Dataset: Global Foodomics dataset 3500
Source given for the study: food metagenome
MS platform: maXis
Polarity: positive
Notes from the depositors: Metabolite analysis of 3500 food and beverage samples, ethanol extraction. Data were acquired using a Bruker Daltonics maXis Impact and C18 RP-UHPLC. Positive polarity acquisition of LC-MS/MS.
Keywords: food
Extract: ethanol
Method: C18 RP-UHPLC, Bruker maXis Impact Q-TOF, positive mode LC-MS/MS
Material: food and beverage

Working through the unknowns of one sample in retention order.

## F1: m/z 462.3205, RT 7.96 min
Strong (above 30% of base peak): m/z 137.058 [C8H9O2+] / 462.321 [C27H44NO5+ precursor]
Medium (10-30%): m/z 284.256 [C17H34NO2+] / 416.316 [C26H42NO3+ loss of CH2O2] / 238.250 [C16H32N+] / 326.269 [C19H36NO3+] / 172.132 [C9H18NO2+] / 308.185 [C17H26NO4+] / 138.060
Weak (below 10%): m/z 126.126 [C8H16N+] / 294.314 [C20H40N+] / 280.265 / 339.281 / 309.184 / 417.318 / 327.271 / 196.168 / 337.204
Interpretation: Ion C27H44NO5+, likely [M+H]+ of C27H43NO5; structure open.

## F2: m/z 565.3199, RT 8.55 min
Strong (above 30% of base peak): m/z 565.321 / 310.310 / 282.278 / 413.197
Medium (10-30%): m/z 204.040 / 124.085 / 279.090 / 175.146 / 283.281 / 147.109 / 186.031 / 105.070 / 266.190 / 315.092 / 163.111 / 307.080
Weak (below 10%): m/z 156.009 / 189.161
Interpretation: Tentative composition C27H49O12+. This ion alone may not settle the call.

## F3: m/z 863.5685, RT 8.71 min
Strong (above 30% of base peak): m/z 603.535 [C39H71O4+] / 604.537 / 283.018 [C8H12O9P+]
Medium (10-30%): m/z 605.549 [C39H73O4+] / 265.251 [C18H33O+]
Weak (below 10%): m/z 606.550 / 339.286 [C21H39O3+] / 860.533 / 578.525 / 262.050 / 284.021 / 577.518 [C37H69O4+] / 806.568 / 266.255 / 861.534 / 121.100 / 859.532 / 247.240
Interpretation: Ion C45H84O13P+, likely [M+H]+ of C45H83O13P; structure open.

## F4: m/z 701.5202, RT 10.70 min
Strong (above 30% of base peak): m/z 337.273 / 603.536 [C38H71N2O3+ loss of H3PO4] / 604.540
Medium (10-30%): m/z 338.276 / 184.073 / 364.256 [C18H39NO4P+] / 339.287 / 601.519 [C38H69N2O3+] / 577.521 / 559.509 / 265.252 [C18H33O+]
Weak (below 10%): m/z 279.266 [C19H35O+] / 605.541 / 155.009 [C3H8O5P+] / 263.235 [C18H31O+] / 602.520 [C35H73NO4P+ loss of C3HNO3] / 600.506 [C35H71NO4P+] / 135.115 [C10H15+]
Interpretation: Tentative composition C38H74N2O7P+.

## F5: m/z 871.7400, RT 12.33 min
Strong (above 30% of base peak): m/z 573.488 [C37H65O4+] / 599.503 [C39H67O4+] / 600.505 / 574.490
Medium (10-30%): m/z 853.729 [C55H97O6+ loss of H2O] / 263.234 [C18H31O+] / 575.501 [C37H67O4+] / 854.731
Weak (below 10%): m/z 601.510 / 337.271 [C21H37O3+] / 245.224 [C18H29+] / 123.115 [C9H15+] / 219.211 [C16H27+] / 121.101 [C9H13+] / 261.223 / 95.085 [C7H11+] / 571.477 / 855.731
Interpretation: Tentative composition C55H99O7+.
